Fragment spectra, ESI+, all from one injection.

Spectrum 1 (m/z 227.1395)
(86.0963, 100%)[C5H12N+ (C6H7NO3 lost)] (93.0698, 63%)[C7H9+ (C4H10N2O3 lost)] (81.0697, 56%)[C6H9+ (C5H10N2O3 lost)] (86.0599, 51%)[C4H8NO+ (C7H11NO2 lost)] (67.0541, 50%)[C5H7+ (C6H12N2O3 lost)] (55.0542, 43%)[C4H7+ (C7H12N2O3 lost)]
(95.0854, 38%)[C7H11+ (C4H8N2O3 lost)] (69.0697, 29%)[C5H9+ (C6H10N2O3 lost)] (109.1011, 29%)[C8H13+ (C3H6N2O3 lost)] (79.0541, 28%)[C6H7+ (C5H12N2O3 lost)]
Assignment: Tentative composition C11H19N2O3+. Confidence 0.88. Eluted at 3.0 min.

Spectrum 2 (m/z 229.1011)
(125.0709, 100%)[C6H9N2O+ (C4H8OS lost)] (181.0975, 78%)[C9H13N2O2+ (CH4S lost)] (70.0650, 36%)[C4H8N+ (C6H9NO2S lost)] (153.1024, 26%)[C8H13N2O+ (C2H4OS lost)] (84.0443, 11%)[C4H6NO+ (C6H11NOS lost)] (56.0494, 8%)[C3H6N+ (C7H11NO2S lost)]
(95.0854, 6%)[C7H11+ (C3H6N2O2S lost)] (102.0549, 5%)[C4H8NO2+ (C6H9NS lost)]
Assignment: Tentatively cyclo(methionylpropyl), CSCCC1NC(=O)C2CCCN2C1=O or a related isomer (C10H16N2O2S, [M+H]+). Confidence 0.58. Eluted at 3.1 min.
Candidates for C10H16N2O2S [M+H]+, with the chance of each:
cyclo(methionylpropyl), CSCCC1NC(=O)C2CCCN2C1=O: 58%
not listed: 42%

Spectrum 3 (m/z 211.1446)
(70.0650, 100%)[C4H8N+ (C7H11NO2 lost)] (95.0854, 73%)[C7H11+ (C4H8N2O2 lost)] (86.0963, 41%)[C5H12N+ (C6H7NO2 lost)] (98.0600, 32%)[C5H8NO+ (C6H11NO lost)] (55.0542, 30%)[C4H7+ (C7H12N2O2 lost)] (67.0541, 30%)[C5H7+ (C6H12N2O2 lost)]
(83.0490, 27%)[C5H7O+ (C6H12N2O lost)] (81.0698, 21%)[C6H9+ (C5H10N2O2 lost)] (93.0699, 21%)[C7H9+ (C4H10N2O2 lost)] (165.0662, 20%)
Assignment: Tentative composition C11H19N2O2+. Confidence 0.84. Eluted at 3.1 min.

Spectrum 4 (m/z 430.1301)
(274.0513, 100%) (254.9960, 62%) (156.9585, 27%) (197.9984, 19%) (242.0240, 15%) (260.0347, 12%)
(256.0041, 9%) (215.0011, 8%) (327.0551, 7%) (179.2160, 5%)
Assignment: Ranked ion formulas (unconfirmed): C20H25NNaO6S+, score 0.34. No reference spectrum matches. Eluted at 3.1 min.

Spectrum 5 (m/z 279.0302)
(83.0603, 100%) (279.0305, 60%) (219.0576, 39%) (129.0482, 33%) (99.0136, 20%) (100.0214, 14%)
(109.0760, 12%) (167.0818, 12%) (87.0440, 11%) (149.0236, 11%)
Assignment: No confident formula. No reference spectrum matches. Eluted at 3.2 min.

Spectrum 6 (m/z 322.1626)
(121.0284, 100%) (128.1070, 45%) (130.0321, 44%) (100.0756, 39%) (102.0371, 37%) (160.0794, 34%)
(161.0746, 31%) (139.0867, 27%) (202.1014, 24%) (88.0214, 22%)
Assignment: By mass alone: 139.0867 C7H11N2O+, 128.1070 C7H14NO+, 100.0756 C5H10NO+. No confident formula. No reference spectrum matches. Eluted at 3.2 min.

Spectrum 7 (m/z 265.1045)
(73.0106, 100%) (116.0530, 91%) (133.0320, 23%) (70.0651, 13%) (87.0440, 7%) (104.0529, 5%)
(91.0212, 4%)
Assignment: Ranked ion formulas (unconfirmed): C10H21N2O2S2+, score 0.88. The first would be C10H20N2O2S2 as [M+H]+. Under C10H21N2O2S2+: main product ions: 133.0320 C5H9O2S+, 116.0530 C5H10NS+, 104.0529 C4H10NS+, 91.0212 C3H7OS+, 87.0440 C4H7O2+, 73.0106 C3H5S+, 70.0651 C4H8N+. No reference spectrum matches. Eluted at 3.2 min.

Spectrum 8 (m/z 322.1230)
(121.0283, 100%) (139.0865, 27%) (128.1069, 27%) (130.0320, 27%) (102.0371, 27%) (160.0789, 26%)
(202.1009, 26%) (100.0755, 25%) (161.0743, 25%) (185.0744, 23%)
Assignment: Ranked ion formulas (unconfirmed): C15H20N3O3S+, score 0.76. The first would be C15H19N3O3S as [M+H]+. Under C15H20N3O3S+: peaks explained: 202.1009 C8H16N3OS+, 185.0744 C8H13N2OS+, 161.0743 C6H13N2OS+, 160.0789 C7H14NOS+, 139.0865 C7H11N2O+, 130.0320 C5H8NOS+, 128.1069 C7H14NO+, 121.0283 C7H5O2+, 102.0371 C4H8NS+, 100.0755 C5H10NO+. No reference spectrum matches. Eluted at 3.2 min.

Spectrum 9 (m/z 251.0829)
(91.0541, 100%)[C7H7+ (C3H9N2NaO2S lost)] (92.0574, 70%) (58.0651, 21%)[C3H8N+ (C7H8NNaO2S lost)] (159.1206, 14%) (158.1175, 12%)[C8H16NO2+ (C2NNaS lost)] (110.0711, 8%)
(59.0684, 7%) (167.0864, 6%)[C8H16NaS+ (C2N2O2 lost)]
Assignment: Tentatively cyclo(methionylpropyl), CSCCC1NC(=O)C2CCCN2C1=O or a related isomer (C10H16N2O2S, [M+Na]+). This ion alone may not settle the call. Confidence 0.55. Eluted at 3.3 min.

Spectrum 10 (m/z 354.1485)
(173.0745, 100%)[C7H13N2OS+ (C9H11NO3 lost)] (121.0283, 95%)[C7H5O2+] (199.0901, 77%)[C9H15N2OS+ (C7H9NO3 lost)] (216.1168, 35%)[C9H18N3OS+ (C7H6O3 lost)] (146.0619, 27%) (153.1022, 25%)[C8H13N2O+]
(85.0759, 23%)[C4H9N2+] (221.0923, 21%)[C11H13N2O3+ (C5H11NOS lost)] (164.0707, 21%)[C9H10NO2+ (C7H14N2O2S lost)] (132.0477, 20%)[C5H10NOS+]
Assignment: Ion C16H24N3O4S+, likely [M+H]+ of C16H23N3O4S; structure open. Confidence 0.76. Eluted at 3.3 min.

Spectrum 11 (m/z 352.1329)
(121.0285, 100%)[C7H5O2+] (221.0925, 79%)[C11H13N2O3+ (C5H9NOS lost)] (101.0710, 64%)[C4H9N2O+] (173.0746, 23%)[C7H13N2OS+ (C9H9NO3 lost)] (132.0479, 6%)[C5H10NOS+] (150.0551, 6%)[C8H8NO2+]
(139.0867, 5%)[C7H11N2O+] (100.0217, 5%)[C4H6NS+] (202.1011, 4%)[C8H16N3OS+ (C8H6O3 lost)]
Assignment: Tentative composition C16H22N3O4S+. Confidence 0.79. Eluted at 3.3 min.
Candidates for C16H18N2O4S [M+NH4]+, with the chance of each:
Sulfaproxyline, CC(C)Oc1ccc(C(=O)NS(=O)(=O)c2ccc(N)cc2)cc1: 22%
not listed: 78%

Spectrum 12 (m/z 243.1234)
(81.0703, 100%)[C6H9+ (C6H10O5 lost)] (109.0655, 53%)[C7H9O+ (C5H10O4 lost)] (79.0547, 41%)[C6H7+ (C6H12O5 lost)] (93.0705, 35%)[C7H9+ (C5H10O5 lost)] (143.0350, 31%) (153.0558, 30%)
(95.0496, 27%)[C6H7O+ (C6H12O4 lost)] (225.1143, 25%) (67.0546, 24%)[C5H7+ (C7H12O5 lost)] (105.0705, 23%)[C8H9+ (C4H10O5 lost)]
Assignment: Ion C12H19O5+, likely [M+H]+ of C12H18O5; structure open. Confidence 0.81. Eluted at 3.3 min.

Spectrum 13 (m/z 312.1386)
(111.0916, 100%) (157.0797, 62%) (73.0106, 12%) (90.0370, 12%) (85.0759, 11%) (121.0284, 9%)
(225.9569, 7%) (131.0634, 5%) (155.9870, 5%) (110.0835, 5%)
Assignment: Ranked ion formulas (unconfirmed): C14H22N3O3S+, score 0.75. The first would be C14H21N3O3S as [M+H]+. Under C14H22N3O3S+: fragment formulas: 157.0797 C7H13N2S+, 155.9870 C4H2N3O2S+, 131.0634 C5H11N2S+, 121.0284 C7H5O2+, 111.0916 C6H11N2+, 90.0370 C3H8NS+, 85.0759 C4H9N2+, 73.0106 C3H5S+. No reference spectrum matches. Eluted at 3.4 min.

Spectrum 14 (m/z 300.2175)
(86.0963, 100%)[C5H12N+] (123.1168, 32%)[C9H15+ (C7H15NO4 lost)] (102.0913, 25%)[C5H12NO+ (C11H18O3 lost)] (81.0697, 17%)[C6H9+] (115.0389, 7%)[C5H7O3+ (C11H23NO lost)] (300.2181, 5%)[precursor]
(112.1120, 5%)[C7H14N+ (C9H16O4 lost)] (193.1388, 4%) (58.0650, 4%)[C3H8N+] (202.1078, 4%)[C9H16NO4+ (C7H14 lost)]
Assignment: Ion C16H30NO4+, likely [M+H]+ of C16H29NO4; structure open. Confidence 0.78. Eluted at 3.4 min.
Candidates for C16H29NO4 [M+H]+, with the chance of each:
CCN1C(C)(C)CC(OC(=O)CCC(=O)OC)CC1(C)C: 31%
CCN1C(C)(C)CC(OC(=O)CCCC(=O)O)CC1(C)C (in silico): 10%
not listed: 59%

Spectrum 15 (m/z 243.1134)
(81.0702, 100%)[C6H9+ (C8H6N2O2 lost)] (195.0933, 90%) (153.0556, 64%) (99.0809, 44%)[C6H11O+ (C8H4N2O lost)] (109.0654, 35%)[C7H9O+ (C7H6N2O lost)] (130.0872, 29%)
(79.0546, 24%)[C6H7+ (C8H8N2O2 lost)] (70.0654, 17%)[C4H8N+ (C10H7NO2 lost)] (57.0337, 15%)[C3H5O+ (C11H10N2O lost)] (67.0545, 14%)[C5H7+ (C9H8N2O2 lost)]
Assignment: Tentative composition C14H15N2O2+. Confidence 0.65. Eluted at 3.5 min.

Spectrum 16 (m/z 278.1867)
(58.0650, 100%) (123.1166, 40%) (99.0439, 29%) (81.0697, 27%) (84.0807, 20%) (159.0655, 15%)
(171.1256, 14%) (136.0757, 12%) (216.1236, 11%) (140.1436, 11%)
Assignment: By mass alone: 140.1436 C9H18N+, 136.0757 C8H10NO+, 123.1166 C9H15+, 99.0439 C5H7O2+, 84.0807 C5H10N+, 81.0697 C6H9+, 58.0650 C3H8N+. Possible markers: 84.0807 (lysine or pipecolate immonium). Ranked ion formulas (unconfirmed): C15H24N3O2+, score 0.31. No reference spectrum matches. Eluted at 3.5 min.

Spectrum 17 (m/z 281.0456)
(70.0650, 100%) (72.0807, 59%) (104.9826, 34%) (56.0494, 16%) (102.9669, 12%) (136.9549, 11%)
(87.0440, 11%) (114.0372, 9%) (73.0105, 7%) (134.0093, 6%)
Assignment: By mass alone: 87.0440 C4H7O2+, 72.0807 C4H10N+, 70.0650 C4H8N+, 56.0494 C3H6N+. Possible markers: 70.0650 (proline immonium). No confident formula. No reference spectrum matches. Eluted at 3.5 min.

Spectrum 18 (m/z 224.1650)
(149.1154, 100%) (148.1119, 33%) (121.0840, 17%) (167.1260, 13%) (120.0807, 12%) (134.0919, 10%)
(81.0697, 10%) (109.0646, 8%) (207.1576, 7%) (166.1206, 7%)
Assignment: Ion C13H22NO2+, likely [M+H]+ of C13H21NO2; structure open. Some main peaks are unassigned, so the spectrum may be mixed. Eluted at 3.6 min.

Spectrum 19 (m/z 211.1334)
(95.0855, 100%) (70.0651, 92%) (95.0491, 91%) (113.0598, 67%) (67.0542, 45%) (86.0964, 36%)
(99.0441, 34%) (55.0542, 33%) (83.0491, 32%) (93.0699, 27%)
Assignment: By mass alone: 113.0598 C6H9O2+, 99.0441 C5H7O2+, 95.0855 C7H11+, 95.0491 C6H7O+, 93.0699 C7H9+, 86.0964 C5H12N+, 83.0491 C5H7O+, 67.0542 C5H7+, 55.0542 C4H7+. Possible markers: 86.0964 (leucine or isoleucine immonium). No confident formula. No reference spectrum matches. Eluted at 3.6 min.

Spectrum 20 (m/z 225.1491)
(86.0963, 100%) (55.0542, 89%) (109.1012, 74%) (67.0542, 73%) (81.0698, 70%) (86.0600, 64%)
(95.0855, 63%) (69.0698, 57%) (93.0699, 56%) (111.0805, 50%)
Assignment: By mass alone: 111.0805 C7H11O+, 109.1012 C8H13+, 95.0855 C7H11+, 93.0699 C7H9+, 86.0963 C5H12N+, 81.0698 C6H9+, 69.0698 C5H9+, 67.0542 C5H7+, 55.0542 C4H7+. Possible markers: 86.0963 (leucine or isoleucine immonium). No confident formula. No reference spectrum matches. Eluted at 3.6 min.

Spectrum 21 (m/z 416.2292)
(216.1236, 100%)[C10H18NO4+] (217.1269, 81%) (255.0658, 48%) (123.1166, 36%)[C9H15+] (159.0654, 23%)[C7H11O4+] (124.1201, 23%)
(160.0683, 17%) (81.0699, 11%)[C6H9+] (99.0443, 8%)[C5H7O2+] (84.0805, 8%)[C5H10N+]
Assignment: Ion C20H34NO8+, likely [M+H]+ of C20H33NO8; structure open. A better scan would help confirm this. Confidence 0.85. Eluted at 3.6 min.
Candidates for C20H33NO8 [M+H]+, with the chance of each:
COC(=O)CCC(=O)OC1CC(C)(C)N(CCOC(=O)CCC(=O)O)C(C)(C)C1 (in silico): 17%
not listed: 83%

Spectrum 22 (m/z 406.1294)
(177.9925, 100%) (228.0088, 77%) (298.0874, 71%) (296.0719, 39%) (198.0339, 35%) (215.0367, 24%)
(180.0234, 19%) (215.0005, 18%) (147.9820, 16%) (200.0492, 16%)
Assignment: Ranked ion formulas (unconfirmed): C18H25NNaO6S+, score 0.20. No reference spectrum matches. Eluted at 3.6 min.

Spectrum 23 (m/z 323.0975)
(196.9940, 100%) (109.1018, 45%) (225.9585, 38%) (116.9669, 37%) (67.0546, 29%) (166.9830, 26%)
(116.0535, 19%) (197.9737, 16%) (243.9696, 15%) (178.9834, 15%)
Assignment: By mass alone: 67.0546 C5H7+. No confident formula. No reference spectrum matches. Eluted at 3.6 min.

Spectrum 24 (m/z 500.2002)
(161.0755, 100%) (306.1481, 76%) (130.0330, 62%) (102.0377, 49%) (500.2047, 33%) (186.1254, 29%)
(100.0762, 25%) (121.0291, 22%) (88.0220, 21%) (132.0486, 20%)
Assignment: By mass alone: 100.0762 C5H10NO+. No confident formula. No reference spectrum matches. Eluted at 3.7 min.

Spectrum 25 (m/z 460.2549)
(216.1233, 100%)[C10H18NO4+] (217.1266, 81%) (123.1165, 20%)[C9H15+] (159.0649, 19%)[C7H11O4+] (124.1199, 15%) (160.0683, 10%)
(81.0695, 9%)[C6H9+] (145.0494, 7%)[C6H9O4+] (84.0805, 6%)[C5H10N+] (176.0923, 5%)[C7H14NO4+]
Assignment: Tentative composition C22H38NO9+. Confidence 0.75. Eluted at 3.7 min.

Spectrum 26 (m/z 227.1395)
(86.0963, 100%)[C5H12N+ (C6H7NO3 lost)] (55.0542, 78%)[C4H7+ (C7H12N2O3 lost)] (111.0803, 66%)[C7H11O+ (C4H8N2O2 lost)] (86.0599, 65%)[C4H8NO+ (C7H11NO2 lost)] (81.0697, 64%)[C6H9+ (C5H10N2O3 lost)] (93.0697, 63%)[C7H9+ (C4H10N2O3 lost)]
(69.0697, 63%)[C5H9+ (C6H10N2O3 lost)] (95.0854, 59%)[C7H11+ (C4H8N2O3 lost)] (67.0541, 52%)[C5H7+ (C6H12N2O3 lost)] (55.0178, 40%)[C3H3O+ (C8H16N2O2 lost)]
Assignment: Tentative composition C11H19N2O3+. Confidence 0.87. Eluted at 3.8 min.
Candidates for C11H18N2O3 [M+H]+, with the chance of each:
Amobarbital, CCC1(CCC(C)C)C(=O)N=C(O)NC1=O: 32%
pentobarbital, CCCC(C)C1(CC)C(=O)NC(=O)NC1=O: 18%
not listed: 50%

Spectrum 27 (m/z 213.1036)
(97.0647, 100%)[C6H9O+ (C7H4N2 lost)] (69.0697, 100%)[C5H9+ (C8H4N2O lost)] (55.0178, 50%)[C3H3O+ (C10H10N2 lost)] (143.0341, 37%) (97.0284, 17%) (81.0698, 17%)[C6H9+ (C7H4N2O lost)]
(71.0490, 15%)[C4H7O+ (C9H6N2 lost)] (117.0547, 15%) (79.0541, 15%)[C6H7+ (C7H6N2O lost)] (99.0440, 14%)
Assignment: Tentative composition C13H13N2O+. A better scan would help confirm this. Confidence 0.78. Eluted at 3.8 min.

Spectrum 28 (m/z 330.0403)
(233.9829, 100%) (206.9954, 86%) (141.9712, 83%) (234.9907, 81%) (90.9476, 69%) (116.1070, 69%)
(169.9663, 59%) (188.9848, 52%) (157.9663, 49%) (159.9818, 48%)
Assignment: Likely inorganic or metal-containing ion. Confidence 0.65. Eluted at 3.8 min.

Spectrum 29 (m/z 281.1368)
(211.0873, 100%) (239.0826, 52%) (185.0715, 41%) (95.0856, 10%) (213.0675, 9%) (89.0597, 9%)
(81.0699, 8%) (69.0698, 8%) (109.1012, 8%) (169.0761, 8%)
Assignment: By mass alone: 109.1012 C8H13+, 95.0856 C7H11+, 89.0597 C4H9O2+, 81.0699 C6H9+, 69.0698 C5H9+. No confident formula. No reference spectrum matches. Eluted at 3.9 min.

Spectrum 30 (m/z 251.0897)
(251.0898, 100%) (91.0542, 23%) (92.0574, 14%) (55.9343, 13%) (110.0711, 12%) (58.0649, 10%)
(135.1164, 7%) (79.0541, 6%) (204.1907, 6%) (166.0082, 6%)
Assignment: Mass differences fit C2H8NO4P to 110.0711. By mass alone: 110.0711 C5H8N3+, 91.0542 C7H7+, 79.0541 C6H7+, 58.0649 C3H8N+. Possible markers: 110.0711 (histidine immonium), 91.0542 (benzyl or tropylium). No confident formula. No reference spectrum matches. Eluted at 3.9 min.

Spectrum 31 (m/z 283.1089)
(185.0711, 100%)[C11H9N2O+ (C5H6O2 lost)] (283.1089, 79%)[precursor] (211.0870, 77%)[C13H11N2O+ (C3H4O2 lost)] (239.0822, 26%)[C14H11N2O2+ (C2H4O lost)] (247.0872, 24%)[C16H11N2O+ (2 H2O lost)] (235.0868, 17%)[C15H11N2O+ (CH4O2 lost)]
(213.0666, 13%)[C12H9N2O2+ (C4H6O lost)] (167.0605, 13%)[C11H7N2+ (C5H8O3 lost)] (219.0925, 9%)[C15H11N2+ (CH2O2 + H2O lost)] (265.0977, 9%)[C16H13N2O2+ (H2O lost)]
Assignment: Ion C16H15N2O3+, likely [M+H]+ of C16H14N2O3; structure open. Confidence 0.85. Eluted at 4.0 min.

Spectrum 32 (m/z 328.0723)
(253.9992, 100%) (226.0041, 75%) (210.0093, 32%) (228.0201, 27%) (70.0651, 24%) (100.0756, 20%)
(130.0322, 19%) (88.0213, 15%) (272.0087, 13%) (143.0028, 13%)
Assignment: Mass differences fit C4H8 to 272.0087. By mass alone: 100.0756 C5H10NO+, 70.0651 C4H8N+. Possible markers: 70.0651 (proline immonium). No confident formula. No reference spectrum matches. Eluted at 4.0 min.

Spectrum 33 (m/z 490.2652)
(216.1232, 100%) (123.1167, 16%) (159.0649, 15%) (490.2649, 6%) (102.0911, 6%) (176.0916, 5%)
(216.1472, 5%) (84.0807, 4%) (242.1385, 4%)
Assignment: Ranked ion formulas (unconfirmed): C23H40NO10+, score 0.85. Under C23H40NO10+: assigned ions: 242.1385 C12H20NO4+, 216.1232 C10H18NO4+, 176.0916 C7H14NO4+, 159.0649 C7H11O4+, 123.1167 C9H15+. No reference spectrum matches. Eluted at 4.0 min.

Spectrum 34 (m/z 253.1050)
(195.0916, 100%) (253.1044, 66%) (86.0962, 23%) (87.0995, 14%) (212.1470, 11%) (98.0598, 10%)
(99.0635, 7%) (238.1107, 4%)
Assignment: By mass alone: 98.0598 C5H8NO+, 86.0962 C5H12N+. Possible markers: 86.0962 (leucine or isoleucine immonium). No confident formula. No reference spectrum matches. Eluted at 4.0 min.

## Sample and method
Organism: Streptomyces coelicolor
Mass spectrometer: Orbitrap ID-X
Method: Orbitrap ID-X LC-MS/MS
Extract: ethyl acetate
Title: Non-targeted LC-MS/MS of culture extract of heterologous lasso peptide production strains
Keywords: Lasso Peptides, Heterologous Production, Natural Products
